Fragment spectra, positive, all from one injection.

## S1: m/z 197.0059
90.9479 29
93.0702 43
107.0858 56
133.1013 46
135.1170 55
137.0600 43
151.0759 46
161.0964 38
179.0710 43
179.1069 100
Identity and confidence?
Best ion formula, uncertain: C6H6NaO6+. Some main peaks are unassigned, so the spectrum may be mixed. It comes off at 6.7 min.

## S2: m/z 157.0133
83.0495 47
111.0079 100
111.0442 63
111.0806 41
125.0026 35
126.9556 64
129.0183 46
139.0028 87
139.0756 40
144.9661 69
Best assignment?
Neutral losses: H2O to 139.0028, CO to 129.0183, CH2O2 to 111.0079. Likely formula C6H4O5 ([M+H]+, ion C6H5O5+). It comes off at 5.8 min.

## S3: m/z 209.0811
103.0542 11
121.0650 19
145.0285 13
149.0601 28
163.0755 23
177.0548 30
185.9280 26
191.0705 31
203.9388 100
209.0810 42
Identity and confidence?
Neutral losses: H2O to 191.0705, CH4O to 177.0548, CH2O2 to 163.0755, C2H4O2 to 149.0601. Composition C11H13O4+; not identified further. It comes off at 5.9 min.
Possible structures (probability): Sinapaldehyde, COc1cc(C=CC=O)cc(OC)c1O as [M+H]+, p=0.16; Genipin, COC(=O)C1=COC(O)C2C(CO)=CCC12 as [M+H-H2O]+, p=0.09; other, p=0.75

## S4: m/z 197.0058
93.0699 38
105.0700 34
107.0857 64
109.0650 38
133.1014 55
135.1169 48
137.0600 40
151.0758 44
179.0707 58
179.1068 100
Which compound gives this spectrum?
Best ion formula, uncertain: C6H6NaO6+. Some main peaks are unassigned, so the spectrum may be mixed. It comes off at 5.8 min.

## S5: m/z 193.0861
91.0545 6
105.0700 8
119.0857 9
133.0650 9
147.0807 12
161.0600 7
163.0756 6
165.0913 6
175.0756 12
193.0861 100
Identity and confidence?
Neutral losses: H2O to 175.0756, CH2O2 to 147.0807, C2H4O2 to 133.0650, C2H2O3 to 119.0857. Composition C11H13O3+; not identified further. This scan alone may not settle the call. It comes off at 5.1 min.

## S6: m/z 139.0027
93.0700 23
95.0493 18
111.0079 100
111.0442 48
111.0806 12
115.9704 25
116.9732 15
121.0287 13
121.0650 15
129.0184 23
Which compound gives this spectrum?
Neutral losses: CO to 111.0079. Composition C6H3O4+; not identified further. Some main peaks are unassigned, so the spectrum may be mixed. It comes off at 7.1 min.

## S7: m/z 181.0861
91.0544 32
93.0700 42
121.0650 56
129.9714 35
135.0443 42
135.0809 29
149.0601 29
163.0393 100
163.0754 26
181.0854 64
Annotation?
Neutral losses: CH4O to 149.0601, CH2O2 to 135.0809, C2H6O to 135.0443, C2H4O2 to 121.0650. Likely formula C10H12O3 ([M+H]+, ion C10H13O3+). It comes off at 5.7 min.
Possible structures for C10H12O3 [M+H]+ (probability): Coniferyl alcohol, COc1cc(C=CCO)ccc1O, p=0.48; other, p=0.52

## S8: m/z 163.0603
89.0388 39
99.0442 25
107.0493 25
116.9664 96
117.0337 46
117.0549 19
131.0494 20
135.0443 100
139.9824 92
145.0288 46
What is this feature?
Neutral losses: CH2O2 to 117.0549, CH2O2 + H2O to 99.0442. Best ion formula, uncertain: C6H11O5+. Some main peaks are unassigned, so the spectrum may be mixed. It comes off at 6.8 min.

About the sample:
Mass spectrometer: Q Exactive
Sample: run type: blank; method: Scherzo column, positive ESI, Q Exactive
Data set: Tomato Endophyte Positive Mode
Keywords: Tomato, Endophyte
MassIVE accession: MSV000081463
